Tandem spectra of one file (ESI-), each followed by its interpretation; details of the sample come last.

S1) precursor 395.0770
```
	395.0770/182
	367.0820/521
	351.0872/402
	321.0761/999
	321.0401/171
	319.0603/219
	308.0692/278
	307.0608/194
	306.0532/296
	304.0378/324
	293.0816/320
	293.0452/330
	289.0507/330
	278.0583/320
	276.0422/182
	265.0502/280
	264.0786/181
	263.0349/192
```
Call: Ion formula C21H15O8-; adduct and structure open. Estimated probability 1.00. Collision energy 27.5.
Peak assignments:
- 264.0786: C17H12O3-•
- 265.0502: C16H9O4-
- 278.0583: C17H10O4-•
- 293.0452: C17H9O5-
- 293.0816: C18H13O4-
- 306.0532: C18H10O5-•
- 307.0608: C18H11O5-
- 308.0692: C18H12O5-•
- 351.0872: C20H15O6-
- 367.0820: C20H15O7-
- 395.0770: C21H15O8- precursor

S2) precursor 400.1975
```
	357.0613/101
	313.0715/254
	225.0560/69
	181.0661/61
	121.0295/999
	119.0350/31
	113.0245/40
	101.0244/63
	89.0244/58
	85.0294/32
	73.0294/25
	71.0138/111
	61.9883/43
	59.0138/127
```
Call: Tentative formulas, best first: C19H30NO8- 0.70. Assuming C19H30NO8-: main product ions: 181.0661 C13H9O-, 121.0295 C7H5O2-, 113.0245 C5H5O3-, 101.0244 C4H5O3-, 89.0244 C3H5O3-, 71.0138 C3H3O2-, 59.0138 C2H3O2-. Collision energy 27.5.

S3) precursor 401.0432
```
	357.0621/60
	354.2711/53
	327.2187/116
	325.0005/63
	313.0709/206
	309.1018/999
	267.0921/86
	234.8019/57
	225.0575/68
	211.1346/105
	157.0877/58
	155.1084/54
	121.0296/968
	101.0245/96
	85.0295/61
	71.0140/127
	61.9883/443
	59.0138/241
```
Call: Low-mass fragments fit 157.0877 C8H13O3-, 155.1084 C9H15O2-, 101.0245 C4H5O3-, 85.0295 C4H5O2-, 71.0140 C3H3O2-, 59.0138 C2H3O2-. Collision energy 27.5.

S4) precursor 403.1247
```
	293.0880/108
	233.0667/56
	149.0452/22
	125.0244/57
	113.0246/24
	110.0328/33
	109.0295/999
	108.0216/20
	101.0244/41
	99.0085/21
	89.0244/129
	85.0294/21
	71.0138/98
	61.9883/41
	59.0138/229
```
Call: [M-H]- of C17H24O11; a weak lead is Oc1ccccc1OC1OC(COC2OCC(O)C(O)C2O)C(O)C(O)C1O or something close to it. Likely class: Organooxygen compounds. Estimated probability 0.52. Collision energy 27.5.
Peak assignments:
- 59.0138: C2H3O2-
- 71.0138: C3H3O2-
- 89.0244: C3H5O3-
- 101.0244: C4H5O3-
- 109.0295: C6H5O2-
- 125.0244: C6H5O3-
- 233.0667: C9H13O7-
- 293.0880: C11H17O9-
Ranked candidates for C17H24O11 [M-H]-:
- Oc1ccccc1OC1OC(COC2OCC(O)C(O)C2O)C(O)C(O)C1O: 0.39
- something else: 0.61

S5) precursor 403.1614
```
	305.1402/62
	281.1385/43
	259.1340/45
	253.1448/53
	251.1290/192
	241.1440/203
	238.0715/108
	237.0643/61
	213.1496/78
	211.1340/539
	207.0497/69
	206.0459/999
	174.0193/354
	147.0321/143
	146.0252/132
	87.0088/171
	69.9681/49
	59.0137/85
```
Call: Low-mass fragments fit 87.0088 C3H3O3-, 59.0137 C2H3O2-. Collision energy 27.5.

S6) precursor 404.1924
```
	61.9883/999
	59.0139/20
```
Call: Tentative formulas, best first: C18H30NO9- 0.89. Collision energy 27.5.

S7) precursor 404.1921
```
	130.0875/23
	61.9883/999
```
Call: Ion formula probably C18H30NO9-. Estimated probability 0.61. Collision energy 27.5.

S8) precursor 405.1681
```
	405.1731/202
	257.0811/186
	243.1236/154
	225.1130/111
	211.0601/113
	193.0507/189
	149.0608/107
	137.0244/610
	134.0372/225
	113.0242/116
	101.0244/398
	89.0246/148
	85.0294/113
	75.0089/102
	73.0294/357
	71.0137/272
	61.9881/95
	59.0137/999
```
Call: Low-mass fragments fit 113.0242 C5H5O3-, 101.0244 C4H5O3-, 89.0246 C3H5O3-, 85.0294 C4H5O2-, 75.0089 C2H3O3-, 73.0294 C3H5O2-, 71.0137 C3H3O2-, 59.0137 C2H3O2-. Collision energy 27.5.

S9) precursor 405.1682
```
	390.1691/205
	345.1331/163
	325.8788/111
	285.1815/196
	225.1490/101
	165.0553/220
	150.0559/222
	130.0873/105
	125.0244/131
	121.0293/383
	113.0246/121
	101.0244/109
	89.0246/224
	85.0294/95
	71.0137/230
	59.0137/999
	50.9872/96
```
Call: Low-mass fragments fit 150.0559 C8H8NO2-, 130.0873 C6H12NO2-, 125.0244 C6H5O3-, 121.0293 C7H5O2-, 113.0246 C5H5O3-, 101.0244 C4H5O3-, 89.0246 C3H5O3-, 85.0294 C4H5O2-, 71.0137 C3H3O2-, 59.0137 C2H3O2-. Collision energy 27.5.

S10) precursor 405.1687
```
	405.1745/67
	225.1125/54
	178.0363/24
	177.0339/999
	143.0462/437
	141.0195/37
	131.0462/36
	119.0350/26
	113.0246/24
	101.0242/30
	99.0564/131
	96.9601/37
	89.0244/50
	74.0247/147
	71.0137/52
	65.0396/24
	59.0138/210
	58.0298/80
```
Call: Low-mass fragments fit 143.0462 C5H7N2O3-, 99.0564 C4H7N2O-, 74.0247 C2H4NO2-, 71.0137 C3H3O2-, 59.0138 C2H3O2-, 58.0298 C2H4NO-. Collision energy 27.5.

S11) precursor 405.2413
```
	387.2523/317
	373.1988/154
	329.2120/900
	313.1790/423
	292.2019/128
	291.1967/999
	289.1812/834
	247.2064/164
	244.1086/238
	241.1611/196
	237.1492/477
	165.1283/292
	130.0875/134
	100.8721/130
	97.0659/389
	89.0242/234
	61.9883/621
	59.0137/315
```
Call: Low-mass fragments fit 165.1283 C11H17O-, 130.0875 C6H12NO2-, 97.0659 C6H9O-, 89.0242 C3H5O3-, 59.0137 C2H3O2-. Collision energy 27.5.

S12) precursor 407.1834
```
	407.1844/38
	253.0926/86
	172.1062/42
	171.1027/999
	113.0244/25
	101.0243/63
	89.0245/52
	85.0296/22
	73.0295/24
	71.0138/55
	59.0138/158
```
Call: Tentative formulas, best first: C18H32O8P- 0.56. The first would be C18H33O8P as [M-H]-. Assuming C18H32O8P-: peaks explained: 171.1027 C9H15O3-, 101.0243 C4H5O3-, 89.0245 C3H5O3-, 71.0138 C3H3O2-, 59.0138 C2H3O2-. Collision energy 27.5.

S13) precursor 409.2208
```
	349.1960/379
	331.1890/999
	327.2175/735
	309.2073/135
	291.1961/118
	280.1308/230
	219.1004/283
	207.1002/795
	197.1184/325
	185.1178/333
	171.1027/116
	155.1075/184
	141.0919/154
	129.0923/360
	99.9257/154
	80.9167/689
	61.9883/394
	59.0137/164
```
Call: Low-mass fragments fit 171.1027 C9H15O3-, 155.1075 C9H15O2-, 141.0919 C8H13O2-, 129.0923 C7H13O2-, 59.0137 C2H3O2-. Collision energy 27.5.

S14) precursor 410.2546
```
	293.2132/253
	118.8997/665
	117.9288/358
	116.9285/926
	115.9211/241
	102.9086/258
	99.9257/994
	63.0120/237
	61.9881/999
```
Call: Ion formula probably C22H36NO6-. Much of the strong signal is not assigned to this ion. Collision energy 27.5.

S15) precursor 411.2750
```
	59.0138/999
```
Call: C23H39O6-; most likely C23H40O6 as [M-H]-. No structure assigned. Estimated probability 0.86. Collision energy 27.5.
Peak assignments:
- 59.0138: C2H3O2-

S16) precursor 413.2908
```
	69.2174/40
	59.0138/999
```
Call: Ion formula C23H41O6-; adduct and structure open. Estimated probability 0.98. Collision energy 27.5.
Peak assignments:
- 59.0138: C2H3O2-

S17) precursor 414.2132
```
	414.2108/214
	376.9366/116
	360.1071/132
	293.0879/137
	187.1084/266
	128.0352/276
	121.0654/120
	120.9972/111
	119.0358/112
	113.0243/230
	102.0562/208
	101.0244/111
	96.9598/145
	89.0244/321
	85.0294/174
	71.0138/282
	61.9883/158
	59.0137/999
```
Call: Ion formula probably C20H32NO8-. The call may need more than this one scan. Estimated probability 0.67. Collision energy 27.5.
Peak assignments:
- 59.0137: C2H3O2-
- 71.0138: C3H3O2-
- 85.0294: C4H5O2-
- 89.0244: C3H5O3-
- 101.0244: C4H5O3-
- 102.0562: C4H8NO2-
- 113.0243: C5H5O3-
- 119.0358: C4H7O4-
- 121.0654: C8H9O-
- 128.0352: C5H6NO3-
- 414.2108: C20H32NO8- precursor

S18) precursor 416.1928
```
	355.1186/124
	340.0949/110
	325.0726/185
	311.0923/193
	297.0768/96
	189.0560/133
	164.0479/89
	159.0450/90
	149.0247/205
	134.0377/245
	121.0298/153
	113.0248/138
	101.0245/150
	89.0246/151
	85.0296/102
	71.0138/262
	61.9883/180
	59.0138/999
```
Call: Ion formula probably C19H30NO9-. Estimated probability 0.61. Collision energy 27.5.
Peak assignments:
- 59.0138: C2H3O2-
- 71.0138: C3H3O2-
- 85.0296: C4H5O2-
- 89.0246: C3H5O3-
- 101.0245: C4H5O3-
- 113.0248: C5H5O3-
- 121.0298: C7H5O2-
- 134.0377: C8H6O2-•
- 149.0247: C8H5O3-
- 159.0450: C10H7O2-
- 189.0560: C11H9O3-

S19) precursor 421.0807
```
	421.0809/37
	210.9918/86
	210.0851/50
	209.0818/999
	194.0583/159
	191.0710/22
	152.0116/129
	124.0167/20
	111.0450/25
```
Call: Tentative formulas, best first: C16H21O11S- 0.31. Collision energy 27.5.

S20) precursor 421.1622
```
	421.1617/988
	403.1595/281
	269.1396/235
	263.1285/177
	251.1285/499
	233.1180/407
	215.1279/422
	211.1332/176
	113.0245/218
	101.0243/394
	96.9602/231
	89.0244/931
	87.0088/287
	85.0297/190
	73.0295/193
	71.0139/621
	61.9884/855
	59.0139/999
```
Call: Low-mass fragments fit 113.0245 C5H5O3-, 101.0243 C4H5O3-, 89.0244 C3H5O3-, 87.0088 C3H3O3-, 85.0297 C4H5O2-, 73.0295 C3H5O2-, 71.0139 C3H3O2-, 59.0139 C2H3O2-. Collision energy 27.5.

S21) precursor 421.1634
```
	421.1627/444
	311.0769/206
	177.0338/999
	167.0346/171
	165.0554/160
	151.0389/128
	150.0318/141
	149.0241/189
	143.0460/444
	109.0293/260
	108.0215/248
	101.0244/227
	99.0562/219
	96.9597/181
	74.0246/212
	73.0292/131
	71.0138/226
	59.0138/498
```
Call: Ion formula probably C21H21N6O4-. Estimated probability 0.57. Collision energy 27.5.
Peak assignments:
- 59.0138: C2H3O2-
- 71.0138: C3H3O2-
- 73.0292: C3H5O2-
- 74.0246: C2H4NO2-
- 99.0562: C4H7N2O-
- 101.0244: C4H5O3-
- 108.0215: C6H4O2-•
- 109.0293: C6H5O2-
- 143.0460: C5H7N2O3-
- 149.0241: C8H5O3-
- 150.0318: C6H4N3O2-
- 151.0389: C6H5N3O2-•
- 165.0554: C9H9O3-
- 167.0346: C8H7O4-
- 421.1627: C21H21N6O4- precursor

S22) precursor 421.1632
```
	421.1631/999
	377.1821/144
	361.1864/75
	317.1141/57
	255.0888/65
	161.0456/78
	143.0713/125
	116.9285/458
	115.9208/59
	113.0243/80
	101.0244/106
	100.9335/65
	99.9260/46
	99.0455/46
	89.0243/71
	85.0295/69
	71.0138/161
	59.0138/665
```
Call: Low-mass fragments fit 161.0456 C6H9O5-, 143.0713 C7H11O3-, 113.0243 C5H5O3-, 101.0244 C4H5O3-, 99.0455 C5H7O2-, 89.0243 C3H5O3-, 85.0295 C4H5O2-, 71.0138 C3H3O2-, 59.0138 C2H3O2-. Collision energy 27.5.

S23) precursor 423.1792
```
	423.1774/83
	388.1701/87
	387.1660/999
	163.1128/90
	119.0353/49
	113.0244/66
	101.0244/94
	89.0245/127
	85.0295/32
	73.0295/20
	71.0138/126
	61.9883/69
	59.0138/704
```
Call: Tentative formulas, best first: C18H32O9P- 0.88. The first would be C18H33O9P as [M-H]-. Assuming C18H32O9P-: fragments: 163.1128 C11H15O-, 119.0353 C4H7O4-, 113.0244 C5H5O3-, 101.0244 C4H5O3-, 89.0245 C3H5O3-, 71.0138 C3H3O2-, 59.0138 C2H3O2-. Collision energy 27.5.

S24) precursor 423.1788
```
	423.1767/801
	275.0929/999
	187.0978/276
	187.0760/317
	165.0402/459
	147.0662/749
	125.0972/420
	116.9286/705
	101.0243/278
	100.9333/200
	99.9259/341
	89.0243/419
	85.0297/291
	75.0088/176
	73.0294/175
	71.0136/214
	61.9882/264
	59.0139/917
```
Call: Tentative formulas, best first: C18H32O9P- 0.80. Assuming C18H32O9P-: assigned ions: 275.0929 C15H15O5-, 187.0978 C9H15O4-, 187.0760 C12H11O2-, 165.0402 C5H9O6-, 147.0662 C6H11O4-, 125.0972 C8H13O-, 101.0243 C4H5O3-, 89.0243 C3H5O3-, 85.0297 C4H5O2-, 75.0088 C2H3O3-, 73.0294 C3H5O2-, 71.0136 C3H3O2-, 59.0139 C2H3O2-. Collision energy 27.5.

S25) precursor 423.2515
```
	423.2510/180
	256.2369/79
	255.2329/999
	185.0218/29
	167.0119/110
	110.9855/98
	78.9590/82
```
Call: [M-H]- of C20H41O7P; a weak lead is CCCCCCCCCCCCCCCC(=O)OCC(O)COP(=O)(O)OC or something close to it. Likely class: Glycerophospholipids. Estimated probability 0.56. Collision energy 27.5.
Peak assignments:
- 78.9590: O3P-
- 110.9855: CH4O4P-
- 167.0119: C4H8O5P-
- 255.2329: C16H31O2-
- 423.2510: C20H40O7P- precursor
Ranked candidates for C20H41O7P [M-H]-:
- CCCCCCCCCCCCCCCC(=O)OCC(O)COP(=O)(O)OC: 0.56
- CCCCCCCCCCCCCCCC(=O)OC(CO)COP(=O)(O)OC (in silico): 0.04
- (2-methoxy-3-phosphonooxypropyl) hexadecanoate, CCCCCCCCCCCCCCCC(=O)OCC(COP(=O)(O)O)OC: 0.04
- something else: 0.36

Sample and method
Source given for the study: Rostellularia procumbens
Acquired on: Q Exactive
Project: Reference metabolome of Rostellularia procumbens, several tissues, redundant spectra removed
